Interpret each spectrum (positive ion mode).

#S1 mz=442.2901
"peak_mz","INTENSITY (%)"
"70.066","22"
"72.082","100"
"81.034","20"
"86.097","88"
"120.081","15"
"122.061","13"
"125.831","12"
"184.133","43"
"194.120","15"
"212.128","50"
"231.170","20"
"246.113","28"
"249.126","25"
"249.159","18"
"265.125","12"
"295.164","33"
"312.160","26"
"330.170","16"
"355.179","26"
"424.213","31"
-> Low-mass fragments fit 122.061 C7H8NO+, 120.081 C8H10N+, 86.097 C5H12N+, 81.034 C5H5O+, 72.082 C4H10N+, 70.066 C4H8N+. Eluted at 650 s.

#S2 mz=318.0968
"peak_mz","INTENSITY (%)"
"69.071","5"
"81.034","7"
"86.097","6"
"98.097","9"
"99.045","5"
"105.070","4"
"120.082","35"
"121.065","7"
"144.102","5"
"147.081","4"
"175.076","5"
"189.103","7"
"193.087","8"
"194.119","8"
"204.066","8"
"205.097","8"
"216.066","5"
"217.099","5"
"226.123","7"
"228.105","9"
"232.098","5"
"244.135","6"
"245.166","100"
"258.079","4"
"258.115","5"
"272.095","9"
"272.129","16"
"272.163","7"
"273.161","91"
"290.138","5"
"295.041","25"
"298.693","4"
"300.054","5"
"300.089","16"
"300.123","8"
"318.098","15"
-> Precursor loses H2O to 300.089. Low-mass fragments fit 121.065 C8H9O+, 120.082 C8H10N+, 99.045 C5H7O2+, 98.097 C6H12N+, 86.097 C5H12N+, 81.034 C5H5O+, 69.071 C5H9+. Eluted at 650 s.

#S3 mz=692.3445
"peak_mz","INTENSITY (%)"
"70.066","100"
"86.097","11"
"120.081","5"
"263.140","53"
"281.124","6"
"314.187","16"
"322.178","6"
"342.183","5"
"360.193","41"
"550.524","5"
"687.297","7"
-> Low-mass fragments fit 120.081 C8H10N+, 86.097 C5H12N+, 70.066 C4H8N+. Eluted at 655 s.

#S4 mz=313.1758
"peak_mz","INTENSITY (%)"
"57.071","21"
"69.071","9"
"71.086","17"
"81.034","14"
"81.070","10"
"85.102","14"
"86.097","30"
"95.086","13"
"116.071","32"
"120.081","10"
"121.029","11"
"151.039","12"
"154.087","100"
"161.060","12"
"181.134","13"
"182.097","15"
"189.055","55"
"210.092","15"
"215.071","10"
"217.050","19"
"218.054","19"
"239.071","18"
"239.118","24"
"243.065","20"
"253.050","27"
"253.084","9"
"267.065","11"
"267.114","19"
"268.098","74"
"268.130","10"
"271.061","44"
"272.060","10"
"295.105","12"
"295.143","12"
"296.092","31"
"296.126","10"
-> Precursor loses C5H8O4 to 181.134. Low-mass fragments fit 154.087 C8H12NO2+, 120.081 C8H10N+, 116.071 C5H10NO2+, 95.086 C7H11+, 86.097 C5H12N+, 85.102 C6H13+, 81.070 C6H9+, 81.034 C5H5O+, 71.086 C5H11+, 69.071 C5H9+, 57.071 C4H9+. Eluted at 653 s.

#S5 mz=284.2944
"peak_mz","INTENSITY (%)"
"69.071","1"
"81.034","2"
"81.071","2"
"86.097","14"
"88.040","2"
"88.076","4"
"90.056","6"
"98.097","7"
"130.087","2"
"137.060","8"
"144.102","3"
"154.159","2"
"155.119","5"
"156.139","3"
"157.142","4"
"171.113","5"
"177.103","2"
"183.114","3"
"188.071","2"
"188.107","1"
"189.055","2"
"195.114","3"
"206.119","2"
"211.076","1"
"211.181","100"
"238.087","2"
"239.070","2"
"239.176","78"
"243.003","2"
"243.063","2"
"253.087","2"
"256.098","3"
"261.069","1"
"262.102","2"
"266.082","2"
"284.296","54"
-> Low-mass fragments fit 98.097 C6H12N+, 86.097 C5H12N+. Eluted at 651 s.

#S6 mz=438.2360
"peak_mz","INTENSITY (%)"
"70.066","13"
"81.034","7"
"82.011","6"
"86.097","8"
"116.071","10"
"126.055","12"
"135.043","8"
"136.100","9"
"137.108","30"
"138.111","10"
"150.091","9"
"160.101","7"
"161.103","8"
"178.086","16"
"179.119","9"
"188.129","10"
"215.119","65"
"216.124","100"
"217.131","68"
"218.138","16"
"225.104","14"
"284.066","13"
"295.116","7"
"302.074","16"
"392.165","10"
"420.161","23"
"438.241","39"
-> Low-mass fragments fit 137.108 C8H13N2+, 116.071 C5H10NO2+, 86.097 C5H12N+, 81.034 C5H5O+, 70.066 C4H8N+. Eluted at 655 s.

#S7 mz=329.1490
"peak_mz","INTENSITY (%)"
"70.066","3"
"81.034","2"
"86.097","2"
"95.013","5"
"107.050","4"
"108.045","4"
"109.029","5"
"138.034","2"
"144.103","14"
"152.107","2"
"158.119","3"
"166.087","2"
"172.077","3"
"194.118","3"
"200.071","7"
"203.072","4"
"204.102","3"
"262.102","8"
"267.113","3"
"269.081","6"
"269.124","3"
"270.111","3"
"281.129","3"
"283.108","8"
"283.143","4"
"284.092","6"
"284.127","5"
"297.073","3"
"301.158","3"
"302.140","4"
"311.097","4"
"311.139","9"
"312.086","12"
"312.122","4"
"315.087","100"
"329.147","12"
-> Best ion formula, uncertain: C18H21N2O4+. This scan alone may not settle the call. Much of the strong signal is not assigned to this ion. Eluted at 650 s.

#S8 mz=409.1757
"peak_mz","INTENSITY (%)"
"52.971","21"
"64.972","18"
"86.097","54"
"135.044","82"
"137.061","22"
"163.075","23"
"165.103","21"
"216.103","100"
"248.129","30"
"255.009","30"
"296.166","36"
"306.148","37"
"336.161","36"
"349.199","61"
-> Best ion formula, uncertain: C23H25N2O5+. Eluted at 655 s.
Fragment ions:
86.097 = C5H12N+
135.044 = C8H7O2+
137.061 = C8H9O2+
163.075 = C10H11O2+
165.103 = C9H13N2O+
216.103 = C13H14NO2+
248.129 = C14H18NO3+
296.166 = C19H22NO2+
306.148 = C17H22O5+•
336.161 = C21H22NO3+ (C2H3NO2 lost)
Ranked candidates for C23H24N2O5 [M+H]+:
COc1ccc(C(=O)NC(=Cc2ccc3c(c2)OCO3)C(=O)N2CCCCC2)cc1 0.11
COc1ccccc1C(=O)NC(=Cc1ccc2c(c1)OCO2)C(=O)N1CCCCC1 0.06
something else 0.83

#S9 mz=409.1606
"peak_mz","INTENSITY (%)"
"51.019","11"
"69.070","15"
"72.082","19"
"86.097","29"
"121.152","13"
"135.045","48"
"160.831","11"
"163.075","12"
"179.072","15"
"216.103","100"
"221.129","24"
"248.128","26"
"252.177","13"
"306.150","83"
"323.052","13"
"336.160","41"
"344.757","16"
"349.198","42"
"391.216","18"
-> Low-mass fragments fit 86.097 C5H12N+, 72.082 C4H10N+, 69.070 C5H9+. Eluted at 657 s.

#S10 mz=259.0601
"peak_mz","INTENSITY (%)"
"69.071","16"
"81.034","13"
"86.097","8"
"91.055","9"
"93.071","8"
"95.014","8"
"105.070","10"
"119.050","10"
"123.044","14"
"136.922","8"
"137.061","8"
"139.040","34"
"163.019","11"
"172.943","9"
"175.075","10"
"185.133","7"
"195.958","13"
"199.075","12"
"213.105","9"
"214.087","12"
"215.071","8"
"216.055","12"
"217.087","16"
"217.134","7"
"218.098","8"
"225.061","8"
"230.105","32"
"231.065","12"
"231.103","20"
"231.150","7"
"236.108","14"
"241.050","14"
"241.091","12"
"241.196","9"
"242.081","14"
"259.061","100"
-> Precursor loses H2O to 241.050, CO to 231.065, HNCO to 216.055, CO2 to 215.071. Low-mass fragments fit 139.040 C7H7O3+, 137.061 C8H9O2+, 105.070 C8H9+, 95.014 C5H3O2+, 93.071 C7H9+, 91.055 C7H7+, 81.034 C5H5O+, 69.071 C5H9+. Eluted at 655 s.

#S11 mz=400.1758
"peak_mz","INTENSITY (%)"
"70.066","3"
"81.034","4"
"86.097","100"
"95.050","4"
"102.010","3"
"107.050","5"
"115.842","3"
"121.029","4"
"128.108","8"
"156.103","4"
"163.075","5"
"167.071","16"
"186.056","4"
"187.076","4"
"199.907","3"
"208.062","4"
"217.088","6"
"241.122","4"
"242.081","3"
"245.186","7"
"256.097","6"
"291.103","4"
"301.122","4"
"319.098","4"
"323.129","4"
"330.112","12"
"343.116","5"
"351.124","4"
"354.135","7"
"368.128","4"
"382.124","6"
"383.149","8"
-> Best ion formula, uncertain: C22H26NO6+. Eluted at 653 s.
Fragment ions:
86.097 = C5H12N+
95.050 = C6H7O+
107.050 = C7H7O+
121.029 = C7H5O2+
128.108 = C7H14NO+
156.103 = C8H14NO2+
163.075 = C10H11O2+
167.071 = C9H11O3+
208.062 = C10H10NO4+
217.088 = C13H13O3+
319.098 = C20H15O4+ (C2H11NO2 lost)
323.129 = C20H19O4+ (C2H7NO2 lost)
330.112 = C18H18O6+•
351.124 = C21H19O5+ (CH7NO lost)
354.135 = C20H20NO5+ (C2H6O lost)
383.149 = C22H23O6+ (NH3 lost)

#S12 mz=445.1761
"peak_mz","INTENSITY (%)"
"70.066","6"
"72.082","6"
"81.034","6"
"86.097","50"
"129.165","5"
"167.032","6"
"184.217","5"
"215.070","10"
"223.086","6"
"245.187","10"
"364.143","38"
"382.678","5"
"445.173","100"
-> Low-mass fragments fit 129.165 C9H21+, 86.097 C5H12N+, 81.034 C5H5O+, 72.082 C4H10N+, 70.066 C4H8N+. Formula candidates: C21H30N2NaO5S+, score 0.12. Eluted at 653 s.

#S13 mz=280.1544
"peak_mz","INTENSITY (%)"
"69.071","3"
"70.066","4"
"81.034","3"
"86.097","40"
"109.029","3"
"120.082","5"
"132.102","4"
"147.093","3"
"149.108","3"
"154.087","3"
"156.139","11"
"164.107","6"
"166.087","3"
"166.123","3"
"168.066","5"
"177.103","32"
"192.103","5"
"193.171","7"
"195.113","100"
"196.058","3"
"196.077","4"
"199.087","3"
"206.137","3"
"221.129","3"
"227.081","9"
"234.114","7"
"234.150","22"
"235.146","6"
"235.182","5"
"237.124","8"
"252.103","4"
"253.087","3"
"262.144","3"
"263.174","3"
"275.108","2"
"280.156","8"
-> Best ion formula, uncertain: C15H22NO4+. Much of the strong signal is not assigned to this ion. Eluted at 654 s.

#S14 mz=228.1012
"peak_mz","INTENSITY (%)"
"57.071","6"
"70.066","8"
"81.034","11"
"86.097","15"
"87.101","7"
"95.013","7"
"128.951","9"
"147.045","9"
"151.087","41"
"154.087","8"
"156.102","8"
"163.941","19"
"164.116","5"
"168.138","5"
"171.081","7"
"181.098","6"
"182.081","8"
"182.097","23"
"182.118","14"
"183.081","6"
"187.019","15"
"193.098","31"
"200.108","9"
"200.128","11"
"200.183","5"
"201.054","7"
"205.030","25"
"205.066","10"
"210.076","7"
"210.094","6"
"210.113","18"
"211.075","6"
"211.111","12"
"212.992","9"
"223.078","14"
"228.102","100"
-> Ion formula C14H14NO2+; adduct and structure open. May be an in-source fragment. Eluted at 654 s.

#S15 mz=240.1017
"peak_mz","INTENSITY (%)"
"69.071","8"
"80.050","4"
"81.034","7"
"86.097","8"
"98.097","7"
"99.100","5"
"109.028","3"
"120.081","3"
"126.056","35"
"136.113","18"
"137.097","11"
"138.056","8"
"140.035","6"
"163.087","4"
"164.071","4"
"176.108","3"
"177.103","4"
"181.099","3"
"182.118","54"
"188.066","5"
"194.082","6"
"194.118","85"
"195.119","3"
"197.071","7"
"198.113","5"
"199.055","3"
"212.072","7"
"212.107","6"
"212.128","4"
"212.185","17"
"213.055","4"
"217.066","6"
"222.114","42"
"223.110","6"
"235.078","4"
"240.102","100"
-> Low-mass fragments fit 138.056 C7H8NO2+, 137.097 C9H13O+, 136.113 C9H14N+, 126.056 C6H8NO2+, 98.097 C6H12N+, 86.097 C5H12N+, 81.034 C5H5O+. Eluted at 653 s.

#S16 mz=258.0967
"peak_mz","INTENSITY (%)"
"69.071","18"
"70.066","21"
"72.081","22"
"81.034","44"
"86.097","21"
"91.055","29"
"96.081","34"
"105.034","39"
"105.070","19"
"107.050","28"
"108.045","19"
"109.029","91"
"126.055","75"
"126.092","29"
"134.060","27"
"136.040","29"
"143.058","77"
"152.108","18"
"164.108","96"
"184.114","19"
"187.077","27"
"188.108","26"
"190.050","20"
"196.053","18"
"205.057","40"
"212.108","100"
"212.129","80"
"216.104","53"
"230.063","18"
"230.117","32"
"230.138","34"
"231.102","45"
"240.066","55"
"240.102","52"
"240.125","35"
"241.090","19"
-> Precursor loses C5H8O4 to 126.055. Low-mass fragments fit 152.108 C9H14NO+, 126.092 C7H12NO+, 126.055 C6H8NO2+, 109.029 C6H5O2+, 108.045 C6H6NO+, 107.050 C7H7O+, 105.070 C8H9+, 96.081 C6H10N+, 91.055 C7H7+, 86.097 C5H12N+, 81.034 C5H5O+, 72.081 C4H10N+, 70.066 C4H8N+. Eluted at 652 s.

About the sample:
Source given for the study: cereal vinegar sediment (food)
Acquired on: Q Exactive HF-X
Material: cereal vinegar sediment
Extract: 80% methanol
Method: positive mode, HSS T3, Q Exactive HF-X
Title: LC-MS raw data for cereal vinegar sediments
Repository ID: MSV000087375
